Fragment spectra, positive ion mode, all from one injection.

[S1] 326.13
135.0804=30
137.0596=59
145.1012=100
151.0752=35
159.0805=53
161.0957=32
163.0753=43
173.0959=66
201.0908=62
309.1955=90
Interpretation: Best ion formula, uncertain: C16H21O7+. What was isolated is the M+1 isotope of that ion. (p = 0.59). Retention time: 111 s.

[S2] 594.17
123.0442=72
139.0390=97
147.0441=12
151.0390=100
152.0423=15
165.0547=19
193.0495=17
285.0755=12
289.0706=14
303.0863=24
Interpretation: Best ion formula, uncertain: C31H29O12+. What was isolated is the M+1 isotope of that ion. (p = 0.81). Retention time: 113 s.

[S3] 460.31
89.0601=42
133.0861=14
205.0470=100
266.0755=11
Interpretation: Fragments with one fitting formula: 133.0861 C6H13O3+, 89.0601 C4H9O2+. Commonly read as 89.0601 (polyethylene glycol unit), though other structures fit. No formula scored well. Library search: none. Retention time: 102 s.

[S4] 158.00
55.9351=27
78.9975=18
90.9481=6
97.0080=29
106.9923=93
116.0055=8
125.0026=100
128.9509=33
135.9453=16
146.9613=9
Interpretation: Likely inorganic or metal-containing ion. (p = 0.80). Retention time: 109 s.

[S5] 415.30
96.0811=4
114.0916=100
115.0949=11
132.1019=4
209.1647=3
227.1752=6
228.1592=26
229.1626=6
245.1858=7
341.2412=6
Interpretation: Fragments with one fitting formula: 114.0916 C6H12NO+. No formula scored well. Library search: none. Retention time: 127 s.

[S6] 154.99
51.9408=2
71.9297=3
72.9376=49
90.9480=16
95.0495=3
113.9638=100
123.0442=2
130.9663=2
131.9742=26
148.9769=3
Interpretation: Likely inorganic or metal-containing ion. (p = 0.80). Retention time: 105 s.

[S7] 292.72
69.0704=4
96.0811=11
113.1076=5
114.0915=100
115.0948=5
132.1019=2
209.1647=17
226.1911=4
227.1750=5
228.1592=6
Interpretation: No formula scored well. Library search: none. Retention time: 111 s.

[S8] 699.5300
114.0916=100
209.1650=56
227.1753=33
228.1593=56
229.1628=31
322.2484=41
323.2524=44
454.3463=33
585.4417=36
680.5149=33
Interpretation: Best ion formula, uncertain: C36H69N6O7+. What was isolated is the M+2 isotope of that ion. (p = 0.68). Retention time: 121 s.

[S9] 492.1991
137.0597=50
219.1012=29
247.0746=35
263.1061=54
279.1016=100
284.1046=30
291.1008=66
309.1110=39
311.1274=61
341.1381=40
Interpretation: Likely metal adduct ion. (p = 0.53). Retention time: 125 s.

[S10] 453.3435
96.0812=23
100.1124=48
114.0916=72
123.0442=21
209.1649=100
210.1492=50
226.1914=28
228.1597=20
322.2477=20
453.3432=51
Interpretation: Fragments with one fitting formula: 123.0442 C7H7O2+, 114.0916 C6H12NO+, 100.1124 C6H14N+, 96.0812 C6H10N+. No formula scored well. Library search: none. Retention time: 122 s.

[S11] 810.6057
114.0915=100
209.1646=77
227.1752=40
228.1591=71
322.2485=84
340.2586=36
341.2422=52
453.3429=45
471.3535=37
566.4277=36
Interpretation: Fragments with one fitting formula: 114.0915 C6H12NO+. No formula scored well. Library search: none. Retention time: 128 s.

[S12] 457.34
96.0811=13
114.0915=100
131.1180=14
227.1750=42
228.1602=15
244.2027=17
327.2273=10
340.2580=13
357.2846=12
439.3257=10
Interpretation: Fragments with one fitting formula: 131.1180 C6H15N2O+, 114.0915 C6H12NO+, 96.0811 C6H10N+. No formula scored well. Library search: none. Retention time: 101 s.

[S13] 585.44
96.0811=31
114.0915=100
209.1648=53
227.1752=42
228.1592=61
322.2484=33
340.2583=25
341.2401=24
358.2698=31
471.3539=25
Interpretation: Tentatively NCCCCCC(=O)NCCCCCC(=O)NCCCCCC(=O)NCCCCCC(=O)NCCCCCC(=O)O (C30H57N5O6, [M+H]+). What was isolated is the M+1 isotope of that ion. (p = 0.64). Retention time: 111 s.

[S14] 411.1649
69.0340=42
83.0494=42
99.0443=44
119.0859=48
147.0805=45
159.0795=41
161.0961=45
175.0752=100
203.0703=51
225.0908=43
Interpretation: Fragments with one fitting formula: 119.0859 C9H11+, 99.0443 C5H7O2+, 83.0494 C5H7O+, 69.0340 C4H5O+. No formula scored well. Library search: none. Retention time: 116 s.

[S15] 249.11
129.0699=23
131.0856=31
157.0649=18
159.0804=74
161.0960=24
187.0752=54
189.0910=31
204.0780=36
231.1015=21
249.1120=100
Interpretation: No formula scored well. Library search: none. Retention time: 121 s.

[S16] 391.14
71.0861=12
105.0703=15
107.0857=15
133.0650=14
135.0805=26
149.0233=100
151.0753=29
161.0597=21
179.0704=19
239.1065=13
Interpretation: Fragments with one fitting formula: 135.0805 C9H11O+, 107.0857 C8H11+, 105.0703 C8H9+, 71.0861 C5H11+. No formula scored well. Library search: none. Retention time: 107 s.

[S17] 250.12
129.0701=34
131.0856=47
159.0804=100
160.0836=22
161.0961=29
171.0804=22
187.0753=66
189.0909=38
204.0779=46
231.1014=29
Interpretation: Fragments with one fitting formula: 131.0856 C10H11+, 129.0701 C10H9+. No formula scored well. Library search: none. Retention time: 126 s.

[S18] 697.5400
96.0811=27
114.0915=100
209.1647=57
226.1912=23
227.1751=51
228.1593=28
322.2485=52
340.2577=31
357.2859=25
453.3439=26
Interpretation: Ion C36H70N7O6+, likely [M+H]+ of C36H69N7O6; structure open. What was isolated is the M+1 isotope of that ion. (p = 0.72). Retention time: 108 s.

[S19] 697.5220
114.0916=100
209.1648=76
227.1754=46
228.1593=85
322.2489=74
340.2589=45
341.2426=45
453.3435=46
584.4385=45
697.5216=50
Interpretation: Fragments with one fitting formula: 114.0916 C6H12NO+. No formula scored well. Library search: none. Retention time: 120 s.

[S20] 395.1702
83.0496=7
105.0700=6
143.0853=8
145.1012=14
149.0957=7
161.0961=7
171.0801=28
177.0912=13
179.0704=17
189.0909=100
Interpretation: Fragments with one fitting formula: 145.1012 C11H13+, 143.0853 C11H11+, 105.0700 C8H9+, 83.0496 C5H7O+. No formula scored well. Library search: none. Retention time: 123 s.

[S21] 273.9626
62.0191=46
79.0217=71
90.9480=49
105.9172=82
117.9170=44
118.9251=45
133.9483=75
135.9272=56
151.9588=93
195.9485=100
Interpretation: Likely inorganic or metal-containing ion. (p = 0.80). Retention time: 104 s.

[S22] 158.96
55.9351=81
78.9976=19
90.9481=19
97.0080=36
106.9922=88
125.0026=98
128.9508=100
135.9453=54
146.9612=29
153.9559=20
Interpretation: Likely inorganic or metal-containing ion. (p = 0.80). Retention time: 106 s.

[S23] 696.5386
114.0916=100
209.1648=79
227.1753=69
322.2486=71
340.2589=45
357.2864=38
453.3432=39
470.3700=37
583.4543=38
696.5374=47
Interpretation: Fragments with one fitting formula: 114.0916 C6H12NO+. No formula scored well. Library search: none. Retention time: 107 s.

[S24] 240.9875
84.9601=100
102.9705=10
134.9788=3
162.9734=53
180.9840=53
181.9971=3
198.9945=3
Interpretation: Likely inorganic or metal-containing ion. (p = 0.80). Retention time: 103 s.

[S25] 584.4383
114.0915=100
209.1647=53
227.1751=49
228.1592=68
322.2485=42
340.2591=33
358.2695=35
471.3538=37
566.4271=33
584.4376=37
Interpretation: Fragments with one fitting formula: 114.0915 C6H12NO+. No formula scored well. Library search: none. Retention time: 111 s.

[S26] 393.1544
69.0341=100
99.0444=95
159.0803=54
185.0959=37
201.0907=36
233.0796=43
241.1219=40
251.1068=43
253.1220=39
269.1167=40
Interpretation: Fragments with one fitting formula: 99.0444 C5H7O2+, 69.0341 C4H5O+. No formula scored well. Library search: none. Retention time: 116 s.

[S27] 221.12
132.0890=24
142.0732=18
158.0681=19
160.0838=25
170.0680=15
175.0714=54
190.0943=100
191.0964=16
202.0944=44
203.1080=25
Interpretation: No formula scored well. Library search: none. Retention time: 126 s.

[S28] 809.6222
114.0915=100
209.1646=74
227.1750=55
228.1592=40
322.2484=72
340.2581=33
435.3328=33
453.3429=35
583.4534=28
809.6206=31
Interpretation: Fragments with one fitting formula: 114.0915 C6H12NO+. No formula scored well. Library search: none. Retention time: 116 s.

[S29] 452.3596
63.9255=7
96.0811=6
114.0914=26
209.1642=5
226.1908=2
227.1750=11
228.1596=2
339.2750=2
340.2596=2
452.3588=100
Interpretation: Fragments with one fitting formula: 114.0914 C6H12NO+, 96.0811 C6H10N+. No formula scored well. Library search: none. Retention time: 102 s.

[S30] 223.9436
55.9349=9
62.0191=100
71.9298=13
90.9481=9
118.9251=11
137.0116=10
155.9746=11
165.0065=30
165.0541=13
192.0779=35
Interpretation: Likely inorganic or metal-containing ion. (p = 0.80). Retention time: 105 s.

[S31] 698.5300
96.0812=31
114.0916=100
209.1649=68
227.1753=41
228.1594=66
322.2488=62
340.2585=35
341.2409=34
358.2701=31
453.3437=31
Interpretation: Fragments with one fitting formula: 114.0916 C6H12NO+, 96.0812 C6H10N+. No formula scored well. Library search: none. Retention time: 120 s.

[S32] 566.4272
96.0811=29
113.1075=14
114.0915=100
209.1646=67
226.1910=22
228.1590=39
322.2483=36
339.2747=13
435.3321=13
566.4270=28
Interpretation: Fragments with one fitting formula: 114.0915 C6H12NO+, 113.1075 C6H13N2+, 96.0811 C6H10N+. No formula scored well. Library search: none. Retention time: 128 s.

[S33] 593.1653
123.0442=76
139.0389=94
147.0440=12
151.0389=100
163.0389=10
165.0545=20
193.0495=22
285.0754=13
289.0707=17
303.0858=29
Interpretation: Fragments with one fitting formula: 139.0389 C7H7O3+, 123.0442 C7H7O2+. No formula scored well. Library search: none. Retention time: 112 s.

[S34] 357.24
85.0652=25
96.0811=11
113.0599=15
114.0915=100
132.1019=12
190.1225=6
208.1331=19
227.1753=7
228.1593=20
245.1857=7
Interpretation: Fragments with one fitting formula: 132.1019 C6H14NO2+, 114.0915 C6H12NO+, 113.0599 C6H9O2+, 96.0811 C6H10N+, 85.0652 C5H9O+. No formula scored well. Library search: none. Retention time: 118 s.

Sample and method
Source: Euphorbiaceae
Mass spectrometer: Q-Exactive Plus
Preparation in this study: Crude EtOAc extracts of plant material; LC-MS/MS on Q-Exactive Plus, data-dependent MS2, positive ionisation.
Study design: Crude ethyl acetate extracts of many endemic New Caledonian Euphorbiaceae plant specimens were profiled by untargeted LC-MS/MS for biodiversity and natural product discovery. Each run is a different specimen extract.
Extract: ethyl acetate
Method: Q-Exactive Plus, ddMS2, positive mode
Setting: New Caledonia
Material: plant crude extract
Study: New Caledonian Euphorbiaceae part2
